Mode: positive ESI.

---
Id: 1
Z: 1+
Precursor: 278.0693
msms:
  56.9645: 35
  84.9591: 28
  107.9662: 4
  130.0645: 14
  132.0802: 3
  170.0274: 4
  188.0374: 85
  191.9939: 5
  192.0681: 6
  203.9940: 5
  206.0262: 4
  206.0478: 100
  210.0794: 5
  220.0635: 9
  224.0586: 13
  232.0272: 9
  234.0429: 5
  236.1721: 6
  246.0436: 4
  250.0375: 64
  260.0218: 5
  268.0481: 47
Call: Probably not a sample metabolite as such: calcium adduct ion, CaC12H16NO4+. Estimated probability 0.51. Eluted at 11.2 min.

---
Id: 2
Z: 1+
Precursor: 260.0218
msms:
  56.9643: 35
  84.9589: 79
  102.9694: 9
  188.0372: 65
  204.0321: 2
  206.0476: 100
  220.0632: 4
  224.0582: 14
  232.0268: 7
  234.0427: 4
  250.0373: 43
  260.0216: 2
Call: Probably not a sample metabolite as such: calcium adduct ion, CaC11H10NO4+. Estimated probability 0.88. Eluted at 11.1 min.

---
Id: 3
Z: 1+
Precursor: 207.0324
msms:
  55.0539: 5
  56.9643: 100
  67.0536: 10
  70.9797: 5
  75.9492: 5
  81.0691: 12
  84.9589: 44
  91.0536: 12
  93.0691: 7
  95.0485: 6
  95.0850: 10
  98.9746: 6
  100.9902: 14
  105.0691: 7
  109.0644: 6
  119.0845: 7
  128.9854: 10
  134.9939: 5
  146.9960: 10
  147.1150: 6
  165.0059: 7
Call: Fragments with one fitting formula: 109.0644 C7H9O+, 95.0485 C6H7O+, 91.0536 C7H7+, 81.0691 C6H9+, 67.0536 C5H7+, 55.0539 C4H7+. Eluted at 11.0 min.

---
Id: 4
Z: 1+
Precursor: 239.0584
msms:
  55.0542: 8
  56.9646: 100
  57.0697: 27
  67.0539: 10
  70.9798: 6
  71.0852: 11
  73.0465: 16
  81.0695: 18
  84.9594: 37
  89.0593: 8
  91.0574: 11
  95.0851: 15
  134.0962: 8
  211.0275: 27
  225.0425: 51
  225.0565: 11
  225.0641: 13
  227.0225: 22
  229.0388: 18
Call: Mass differences fit C2H4 to 211.0275. Fragments with one fitting formula: 95.0851 C7H11+, 89.0593 C4H9O2+, 81.0695 C6H9+, 71.0852 C5H11+, 67.0539 C5H7+, 57.0697 C4H9+, 55.0542 C4H7+. Eluted at 11.1 min.

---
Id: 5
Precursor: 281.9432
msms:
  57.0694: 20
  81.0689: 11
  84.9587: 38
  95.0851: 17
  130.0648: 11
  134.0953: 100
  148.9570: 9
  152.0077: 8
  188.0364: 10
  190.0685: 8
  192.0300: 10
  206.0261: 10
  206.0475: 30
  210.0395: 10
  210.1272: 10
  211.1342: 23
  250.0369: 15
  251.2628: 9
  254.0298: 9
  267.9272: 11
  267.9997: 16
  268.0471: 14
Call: Fragments with one fitting formula: 81.0689 C6H9+, 57.0694 C4H9+. Eluted at 11.1 min.

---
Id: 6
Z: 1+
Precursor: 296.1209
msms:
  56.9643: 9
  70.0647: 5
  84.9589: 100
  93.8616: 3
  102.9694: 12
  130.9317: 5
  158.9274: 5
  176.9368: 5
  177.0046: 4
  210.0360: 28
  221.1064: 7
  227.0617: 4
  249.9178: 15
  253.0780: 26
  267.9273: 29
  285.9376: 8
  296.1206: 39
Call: [M+H]+ of C17H17N3S: c1ccc2c(c1)N=C(N1CCNCC1)c1ccccc1S2. Some main peaks are unassigned, so the spectrum may be mixed. Eluted at 11.1 min.

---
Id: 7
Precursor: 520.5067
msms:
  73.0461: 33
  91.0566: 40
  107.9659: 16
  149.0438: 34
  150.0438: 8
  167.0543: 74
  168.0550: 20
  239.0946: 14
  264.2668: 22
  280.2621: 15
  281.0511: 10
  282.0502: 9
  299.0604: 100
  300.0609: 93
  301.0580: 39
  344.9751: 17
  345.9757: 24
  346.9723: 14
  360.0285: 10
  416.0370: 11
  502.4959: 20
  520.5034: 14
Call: No annotation. Eluted at 11.3 min.

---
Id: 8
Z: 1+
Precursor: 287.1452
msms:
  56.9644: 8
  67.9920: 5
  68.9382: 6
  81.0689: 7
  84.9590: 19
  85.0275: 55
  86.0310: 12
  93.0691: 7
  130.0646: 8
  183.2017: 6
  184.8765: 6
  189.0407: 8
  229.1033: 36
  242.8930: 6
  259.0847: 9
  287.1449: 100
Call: Tentative composition C12H24NaO6+. Estimated probability 0.74. Eluted at 11.1 min.
Candidates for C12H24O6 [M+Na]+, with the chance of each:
- 2-hexoxy-6-(hydroxymethyl)oxane-3,4,5-triol, CCCCCCOC1OC(CO)C(O)C(O)C1O (0.13)
- not listed (0.87)
Peak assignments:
- 81.0689 C6H9+
- 85.0275 C4H5O2+
- 93.0691 C7H9+
- 229.1033 C9H18NaO5+ loss of C3H6O
- 287.1449 C12H24NaO6+ precursor

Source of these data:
Source: Homo sapiens
Acquired on: Orbitrap Fusion Lumos
Study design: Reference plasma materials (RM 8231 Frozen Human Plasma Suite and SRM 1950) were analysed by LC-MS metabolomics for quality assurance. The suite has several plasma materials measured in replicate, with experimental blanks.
Method: C18 HSS T3, positive mode
Extract: cold ethanol protein precipitation
Material: plasma (NIST SRM 1950)
Dataset: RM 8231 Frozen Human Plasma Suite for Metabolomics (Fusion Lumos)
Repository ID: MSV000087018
